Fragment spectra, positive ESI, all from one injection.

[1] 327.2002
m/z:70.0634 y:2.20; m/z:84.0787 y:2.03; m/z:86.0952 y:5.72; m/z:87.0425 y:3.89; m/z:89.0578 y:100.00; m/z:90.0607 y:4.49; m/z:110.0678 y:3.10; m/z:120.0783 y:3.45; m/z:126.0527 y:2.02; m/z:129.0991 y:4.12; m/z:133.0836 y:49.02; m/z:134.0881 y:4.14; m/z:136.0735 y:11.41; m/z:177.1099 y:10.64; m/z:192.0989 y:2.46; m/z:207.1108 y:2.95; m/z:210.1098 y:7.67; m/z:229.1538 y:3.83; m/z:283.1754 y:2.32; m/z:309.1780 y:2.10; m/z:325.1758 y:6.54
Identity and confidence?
[M+H]+ of C14H30O8: heptaethylene glycol, OCCOCCOCCOCCOCCOCCOCCO. A better scan would help confirm this. Eluted at 2.5 min.
Ranked candidates for C14H30O8 [M+H]+: heptaethylene glycol, OCCOCCOCCOCCOCCOCCOCCO, p=0.93 | something else, p=0.07
Peak formulas, by exact mass: 177.1099 = C8H17O4+ (*CCOCCOCCOCCO) | 133.0836 = C6H13O3+ (*CCOCCOCCO) | 89.0578 = C4H9O2+ (*CCOCCO)

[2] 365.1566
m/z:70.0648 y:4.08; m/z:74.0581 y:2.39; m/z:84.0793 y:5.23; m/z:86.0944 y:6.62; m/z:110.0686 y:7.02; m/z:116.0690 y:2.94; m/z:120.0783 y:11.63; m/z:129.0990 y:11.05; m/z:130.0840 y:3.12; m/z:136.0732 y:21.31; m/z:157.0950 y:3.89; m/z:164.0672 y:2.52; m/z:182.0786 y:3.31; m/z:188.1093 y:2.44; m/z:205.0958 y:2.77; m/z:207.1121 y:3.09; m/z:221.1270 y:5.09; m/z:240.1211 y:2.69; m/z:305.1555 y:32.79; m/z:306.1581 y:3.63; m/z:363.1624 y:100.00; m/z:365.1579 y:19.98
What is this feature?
Tentative composition C15H21N6O5+. The call may need more than this one scan. Eluted at 2.5 min.

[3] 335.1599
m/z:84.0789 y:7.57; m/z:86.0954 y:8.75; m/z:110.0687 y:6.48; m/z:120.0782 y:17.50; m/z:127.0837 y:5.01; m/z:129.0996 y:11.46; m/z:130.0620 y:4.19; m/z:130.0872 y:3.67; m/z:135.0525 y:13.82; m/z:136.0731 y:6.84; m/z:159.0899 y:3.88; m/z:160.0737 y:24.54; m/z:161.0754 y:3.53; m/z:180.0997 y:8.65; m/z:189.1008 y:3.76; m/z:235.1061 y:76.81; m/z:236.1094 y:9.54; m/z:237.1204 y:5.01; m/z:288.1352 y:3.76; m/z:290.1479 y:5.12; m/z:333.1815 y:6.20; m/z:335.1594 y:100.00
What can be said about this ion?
Formula candidates: C17H23N2O5+ (score 0.36, explains 84%). Small ions: 86.0954 C5H12N+, 84.0789 C5H10N+. Eluted at 2.6 min.

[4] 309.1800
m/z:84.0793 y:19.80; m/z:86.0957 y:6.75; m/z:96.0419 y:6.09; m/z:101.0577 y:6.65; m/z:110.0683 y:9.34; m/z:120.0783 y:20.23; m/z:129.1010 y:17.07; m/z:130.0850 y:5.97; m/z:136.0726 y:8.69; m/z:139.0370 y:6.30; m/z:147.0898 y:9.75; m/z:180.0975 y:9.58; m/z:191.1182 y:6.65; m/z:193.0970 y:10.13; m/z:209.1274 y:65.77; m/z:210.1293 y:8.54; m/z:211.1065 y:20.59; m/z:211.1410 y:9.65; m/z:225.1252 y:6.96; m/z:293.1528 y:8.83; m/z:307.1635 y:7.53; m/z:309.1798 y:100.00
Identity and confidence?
Formula candidates: C16H25N2O4+ (score 0.42, explains 79%). Small ions: 86.0957 C5H12N+, 84.0793 C5H10N+. Possible markers: 84.0793 (lysine or pipecolate immonium). Eluted at 2.6 min.

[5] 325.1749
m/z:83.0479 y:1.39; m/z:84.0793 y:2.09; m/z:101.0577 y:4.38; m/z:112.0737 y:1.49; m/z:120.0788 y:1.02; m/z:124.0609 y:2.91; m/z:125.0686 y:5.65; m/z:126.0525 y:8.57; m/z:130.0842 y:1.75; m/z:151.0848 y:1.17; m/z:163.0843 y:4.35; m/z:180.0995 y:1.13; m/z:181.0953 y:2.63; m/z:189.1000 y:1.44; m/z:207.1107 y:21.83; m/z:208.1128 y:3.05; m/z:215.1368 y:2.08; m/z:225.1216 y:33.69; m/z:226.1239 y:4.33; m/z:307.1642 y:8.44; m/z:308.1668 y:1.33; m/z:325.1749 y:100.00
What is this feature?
Tentative composition C16H25N2O5+. A better scan would help confirm this. Eluted at 2.6 min.
Peak formulas, by exact mass: 325.1749 = precursor | 307.1642 = C16H23N2O4+ | 225.1216 = C11H17N2O3+ | 215.1368 = C10H19N2O3+ | 207.1107 = C11H15N2O2+ | 189.1000 = C11H13N2O+ | 181.0953 = C9H13N2O2+ | 163.0843 = C9H11N2O+ | 130.0842 = C6H12NO2+ | 126.0525 = C6H8NO2+ | 125.0686 = C6H9N2O+ | 112.0737 = C6H10NO+ | 101.0577 = C5H9O2+ | 84.0793 = C5H10N+ | 83.0479 = C5H7O+

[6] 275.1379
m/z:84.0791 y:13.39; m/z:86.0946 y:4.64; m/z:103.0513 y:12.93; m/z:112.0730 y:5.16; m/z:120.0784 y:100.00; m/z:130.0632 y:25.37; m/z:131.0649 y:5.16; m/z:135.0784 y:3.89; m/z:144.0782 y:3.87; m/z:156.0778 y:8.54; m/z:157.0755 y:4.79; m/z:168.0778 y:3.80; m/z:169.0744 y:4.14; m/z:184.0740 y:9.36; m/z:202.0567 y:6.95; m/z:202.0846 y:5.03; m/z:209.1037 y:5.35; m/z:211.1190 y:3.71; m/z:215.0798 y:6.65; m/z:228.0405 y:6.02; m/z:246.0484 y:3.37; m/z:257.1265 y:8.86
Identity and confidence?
C15H19N2O3+; most likely C15H18N2O3 as [M+H]+. No structure assigned. Eluted at 2.6 min.
Peak formulas, by exact mass: 257.1265 = C15H17N2O2+ | 215.0798 = C12H11N2O2+ | 209.1037 = C14H13N2+ | 202.0846 = C12H12NO2+ | 184.0740 = C12H10NO+ | 169.0744 = C11H9N2+ | 157.0755 = C10H9N2+ | 156.0778 = C11H10N+ | 130.0632 = C9H8N+ | 112.0730 = C6H10NO+ | 86.0946 = C5H12N+ | 84.0791 = C5H10N+

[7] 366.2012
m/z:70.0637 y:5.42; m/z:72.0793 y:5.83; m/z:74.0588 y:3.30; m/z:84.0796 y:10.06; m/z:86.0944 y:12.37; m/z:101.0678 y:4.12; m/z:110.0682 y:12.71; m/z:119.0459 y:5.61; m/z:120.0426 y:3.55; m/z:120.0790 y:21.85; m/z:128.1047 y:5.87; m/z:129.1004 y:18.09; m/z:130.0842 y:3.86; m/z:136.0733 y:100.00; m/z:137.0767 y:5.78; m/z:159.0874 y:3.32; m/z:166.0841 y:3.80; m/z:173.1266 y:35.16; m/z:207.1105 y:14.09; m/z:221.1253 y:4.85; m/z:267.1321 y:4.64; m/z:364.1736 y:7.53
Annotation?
C18H28N3O5+; most likely C18H27N3O5 as [M+H]+. No structure assigned. Eluted at 2.6 min.
Ranked candidates for C18H27N3O5 [M+H]+: Ala-Tyr-Leu, CC(C)CC(NC(=O)C(Cc1ccc(O)cc1)NC(=O)C(C)N)C(=O)O, p=0.05 | Ala-Tyr-Ile, CCC(C)C(NC(=O)C(Cc1ccc(O)cc1)NC(=O)C(C)N)C(=O)O, p=0.04 | Tyr-Ala-Leu, CC(C)CC(NC(=O)C(C)NC(=O)C(N)Cc1ccc(O)cc1)C(=O)O, p=0.04 | something else, p=0.87
Peak formulas, by exact mass: 267.1321 = C13H19N2O4+ | 221.1253 = C12H17N2O2+ | 207.1105 = C11H15N2O2+ | 173.1266 = C8H17N2O2+ | 136.0733 = C8H10NO+ | 129.1004 = C6H13N2O+ | 128.1047 = C7H14NO+ | 86.0944 = C5H12N+ | 84.0796 = C5H10N+ | 72.0793 = C4H10N+ | 70.0637 = C4H8N+

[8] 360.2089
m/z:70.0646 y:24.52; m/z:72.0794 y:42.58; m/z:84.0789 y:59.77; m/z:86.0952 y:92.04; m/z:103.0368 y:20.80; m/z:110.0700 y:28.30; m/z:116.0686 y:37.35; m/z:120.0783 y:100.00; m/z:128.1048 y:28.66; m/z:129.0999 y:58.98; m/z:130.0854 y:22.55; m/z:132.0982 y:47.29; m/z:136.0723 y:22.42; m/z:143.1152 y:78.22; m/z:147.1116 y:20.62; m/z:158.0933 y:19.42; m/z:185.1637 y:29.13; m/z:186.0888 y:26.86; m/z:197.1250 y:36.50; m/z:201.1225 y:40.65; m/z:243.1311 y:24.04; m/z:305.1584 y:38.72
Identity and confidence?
C16H30N3O6+; most likely C16H29N3O6 as [M+H]+. No structure assigned. A better scan would help confirm this. Eluted at 2.6 min.
Peak formulas, by exact mass: 243.1311 = C11H19N2O4+ | 201.1225 = C9H17N2O3+ | 197.1250 = C10H17N2O2+ | 186.0888 = C12H12NO+ | 185.1637 = C10H21N2O+ | 158.0933 = C11H12N+ | 147.1116 = C6H15N2O2+ | 143.1152 = C7H15N2O+ | 130.0854 = C6H12NO2+ | 129.0999 = C6H13N2O+ | 128.1048 = C7H14NO+ | 116.0686 = C5H10NO2+ | 110.0700 = C5H8N3+ | 103.0368 = C4H7O3+ | 86.0952 = C5H12N+ | 84.0789 = C5H10N+ | 72.0794 = C4H10N+ | 70.0646 = C4H8N+

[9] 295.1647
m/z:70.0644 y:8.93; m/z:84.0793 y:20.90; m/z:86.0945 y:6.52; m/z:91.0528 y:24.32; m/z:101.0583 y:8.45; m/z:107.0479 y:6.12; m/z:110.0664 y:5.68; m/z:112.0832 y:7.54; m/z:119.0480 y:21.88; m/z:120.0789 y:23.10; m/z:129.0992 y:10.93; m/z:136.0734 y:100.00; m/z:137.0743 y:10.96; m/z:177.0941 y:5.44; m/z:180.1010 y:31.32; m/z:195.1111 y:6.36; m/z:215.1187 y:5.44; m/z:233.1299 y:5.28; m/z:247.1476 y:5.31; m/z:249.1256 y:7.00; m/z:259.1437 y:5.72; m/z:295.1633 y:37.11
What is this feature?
C15H23N2O4+; most likely C15H22N2O4 as [M+H]+. No structure assigned. Eluted at 2.7 min.
Ranked candidates for C15H22N2O4 [M+H]+: H-Tyr-Ile-OH, CCC(C)C(NC(=O)C(N)Cc1ccc(O)cc1)C(=O)O, p=0.10 | 2-(6-aminohexanoylamino)-3-(4-hydroxyphenyl)propanoic acid, NCCCCCC(=O)NC(Cc1ccc(O)cc1)C(=O)O, p=0.06 | H-Tyr-Leu-OH, CC(C)CC(NC(=O)C(N)Cc1ccc(O)cc1)C(=O)O, p=0.04 | H-Leu-Tyr-OH, CC(C)CC(N)C(=O)NC(Cc1ccc(O)cc1)C(=O)O, p=0.03 | something else, p=0.77
Peak formulas, by exact mass: 295.1633 = precursor | 259.1437 = C15H19N2O2+ | 195.1111 = C10H15N2O2+ | 180.1010 = C10H14NO2+ | 136.0734 = C8H10NO+ | 119.0480 = C8H7O+ | 107.0479 = C7H7O+ | 101.0583 = C5H9O2+ | 91.0528 = C7H7+ | 86.0945 = C5H12N+ | 84.0793 = C5H10N+ | 70.0644 = C4H8N+

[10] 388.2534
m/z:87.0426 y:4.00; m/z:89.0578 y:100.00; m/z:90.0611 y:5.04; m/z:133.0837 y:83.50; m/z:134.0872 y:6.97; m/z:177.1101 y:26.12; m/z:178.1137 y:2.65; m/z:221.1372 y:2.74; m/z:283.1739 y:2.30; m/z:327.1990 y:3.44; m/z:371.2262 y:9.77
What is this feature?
[M+NH4]+ of C16H34O9, probably Octaethylene glycol, OCCOCCOCCOCCOCCOCCOCCOCCO. Eluted at 2.7 min.
Ranked candidates for C16H34O9 [M+NH4]+: Octaethylene glycol, OCCOCCOCCOCCOCCOCCOCCOCCO, p=0.89 | something else, p=0.11
Peak formulas, by exact mass: 371.2262 = C16H35O9+ | 177.1101 = C8H17O4+ (*CCOCCOCCOCCO) | 133.0837 = C6H13O3+ (*CCOCCOCCO) | 89.0578 = C4H9O2+ (*CCOCCO) | 87.0426 = C4H7O2+

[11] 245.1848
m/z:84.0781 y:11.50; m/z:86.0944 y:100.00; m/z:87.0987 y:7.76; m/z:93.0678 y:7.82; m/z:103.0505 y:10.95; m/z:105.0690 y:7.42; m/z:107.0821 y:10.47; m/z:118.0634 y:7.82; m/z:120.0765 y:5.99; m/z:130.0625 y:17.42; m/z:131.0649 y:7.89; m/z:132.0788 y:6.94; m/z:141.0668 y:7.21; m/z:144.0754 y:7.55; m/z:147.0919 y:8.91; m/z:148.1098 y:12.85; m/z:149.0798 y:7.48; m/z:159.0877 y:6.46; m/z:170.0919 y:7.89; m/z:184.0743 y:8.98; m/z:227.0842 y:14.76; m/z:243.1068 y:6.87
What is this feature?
Tentative composition C12H25N2O3+. Eluted at 2.7 min.
Peak formulas, by exact mass: 148.1098 = C10H14N+ | 132.0788 = C9H10N+ | 130.0625 = C9H8N+ | 118.0634 = C8H8N+ | 105.0690 = C8H9+ | 103.0505 = C3H7N2O2+ | 93.0678 = C7H9+ | 86.0944 = C5H12N+

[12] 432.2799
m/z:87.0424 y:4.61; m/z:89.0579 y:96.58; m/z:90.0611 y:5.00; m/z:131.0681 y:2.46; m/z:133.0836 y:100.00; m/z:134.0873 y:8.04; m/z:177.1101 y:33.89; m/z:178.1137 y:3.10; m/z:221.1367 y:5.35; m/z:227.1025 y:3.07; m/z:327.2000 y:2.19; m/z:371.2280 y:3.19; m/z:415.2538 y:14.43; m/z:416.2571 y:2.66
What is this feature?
[M+NH4]+ of C18H38O10, probably Nonaethylene glycol, OCCOCCOCCOCCOCCOCCOCCOCCOCCO. Eluted at 2.8 min.
Ranked candidates for C18H38O10 [M+NH4]+: Nonaethylene glycol, OCCOCCOCCOCCOCCOCCOCCOCCOCCO, p=0.88 | something else, p=0.12
Peak formulas, by exact mass: 221.1367 = C10H21O5+ (*CCOCCOCCOCCOCCO) | 177.1101 = C8H17O4+ (*CCOCCOCCOCCO) | 133.0836 = C6H13O3+ (*CCOCCOCCO) | 89.0579 = C4H9O2+ (*CCOCCO) | 87.0424 = C4H7O2+

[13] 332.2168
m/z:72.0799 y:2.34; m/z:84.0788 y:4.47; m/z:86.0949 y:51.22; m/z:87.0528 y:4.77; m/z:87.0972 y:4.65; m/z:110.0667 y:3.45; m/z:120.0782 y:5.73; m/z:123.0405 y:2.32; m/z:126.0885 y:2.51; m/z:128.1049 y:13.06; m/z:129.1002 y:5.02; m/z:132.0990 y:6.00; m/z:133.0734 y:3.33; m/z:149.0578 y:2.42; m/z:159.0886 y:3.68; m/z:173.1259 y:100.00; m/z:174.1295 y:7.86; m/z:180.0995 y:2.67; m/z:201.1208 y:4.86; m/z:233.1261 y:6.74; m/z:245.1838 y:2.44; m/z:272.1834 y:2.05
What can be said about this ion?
Tentatively Ser-Ile-Leu, CCC(C)C(NC(=O)C(N)CO)C(=O)NC(CC(C)C)C(=O)O or a related isomer (C15H29N3O5, [M+H]+). Eluted at 2.8 min.
Ranked candidates for C15H29N3O5 [M+H]+: Ser-Ile-Ile, CCC(C)C(NC(=O)C(NC(=O)C(N)CO)C(C)CC)C(=O)O, p=0.16 | Ser-Ile-Leu, CCC(C)C(NC(=O)C(N)CO)C(=O)NC(CC(C)C)C(=O)O, p=0.10 | Ser-Leu-Leu, CC(C)CC(NC(=O)C(CC(C)C)NC(=O)C(N)CO)C(=O)O, p=0.04 | Ser-Leu-Ile, CCC(C)C(NC(=O)C(CC(C)C)NC(=O)C(N)CO)C(=O)O, p=0.04 | something else, p=0.66
Peak formulas, by exact mass: 233.1261 = C13H17N2O2+ | 201.1208 = C9H17N2O3+ | 173.1259 = C8H17N2O2+ | 132.0990 = C6H14NO2+ | 129.1002 = C6H13N2O+ | 128.1049 = C7H14NO+ | 87.0528 = C3H7N2O+ | 86.0949 = C5H12N+ | 84.0788 = C5H10N+

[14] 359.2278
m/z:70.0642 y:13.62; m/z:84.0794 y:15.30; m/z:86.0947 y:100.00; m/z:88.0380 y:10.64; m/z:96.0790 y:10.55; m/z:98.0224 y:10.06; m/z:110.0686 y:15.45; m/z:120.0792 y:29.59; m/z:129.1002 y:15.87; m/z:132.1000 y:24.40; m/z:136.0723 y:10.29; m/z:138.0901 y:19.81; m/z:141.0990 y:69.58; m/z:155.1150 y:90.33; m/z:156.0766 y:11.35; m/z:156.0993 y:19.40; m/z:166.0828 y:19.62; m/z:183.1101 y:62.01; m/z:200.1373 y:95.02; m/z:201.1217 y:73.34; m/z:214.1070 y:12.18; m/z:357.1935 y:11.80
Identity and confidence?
Tentatively Asn-Ile-Leu, CCC(C)C(NC(=O)C(N)CC(N)=O)C(=O)NC(CC(C)C)C(=O)O or a related isomer (C16H30N4O5, [M+H]+). Eluted at 2.8 min.
Peak formulas, by exact mass: 201.1217 = C9H17N2O3+ | 200.1373 = C9H18N3O2+ | 183.1101 = C9H15N2O2+ | 156.0993 = C8H14NO2+ | 155.1150 = C8H15N2O+ | 138.0901 = C8H12NO+ | 132.1000 = C6H14NO2+ | 129.1002 = C6H13N2O+ | 110.0686 = C5H8N3+ | 98.0224 = C4H4NO2+ | 96.0790 = C6H10N+ | 88.0380 = C3H6NO2+ | 86.0947 = C5H12N+ | 84.0794 = C5H10N+ | 70.0642 = C4H8N+

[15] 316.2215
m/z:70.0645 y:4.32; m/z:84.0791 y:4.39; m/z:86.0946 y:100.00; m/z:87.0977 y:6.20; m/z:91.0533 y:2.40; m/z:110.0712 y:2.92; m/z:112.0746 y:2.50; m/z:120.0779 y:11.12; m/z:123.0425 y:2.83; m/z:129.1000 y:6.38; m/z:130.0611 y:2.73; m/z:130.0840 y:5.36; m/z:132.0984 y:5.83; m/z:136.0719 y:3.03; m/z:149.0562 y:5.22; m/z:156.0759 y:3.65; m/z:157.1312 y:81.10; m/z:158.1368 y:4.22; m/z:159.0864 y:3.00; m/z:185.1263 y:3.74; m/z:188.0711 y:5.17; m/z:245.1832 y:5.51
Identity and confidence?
Tentatively Ala-Leu-Ile, CCC(C)C(NC(=O)C(CC(C)C)NC(=O)C(C)N)C(=O)O or a related isomer (C15H29N3O4, [M+H]+). Eluted at 2.8 min.
Peak formulas, by exact mass: 245.1832 = C12H25N2O3+ | 157.1312 = C8H17N2O+ | 130.0840 = C6H12NO2+ | 129.1000 = C6H13N2O+ | 86.0946 = C5H12N+ | 84.0791 = C5H10N+ | 70.0645 = C4H8N+

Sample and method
Species: Homo sapiens
MS platform: maXis
Study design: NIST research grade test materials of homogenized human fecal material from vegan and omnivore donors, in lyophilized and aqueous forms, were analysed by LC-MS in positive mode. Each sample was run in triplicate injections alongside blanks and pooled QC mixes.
This injection: material: homogenized human fecal material; method: positive polarity, maXis Q-TOF
Project: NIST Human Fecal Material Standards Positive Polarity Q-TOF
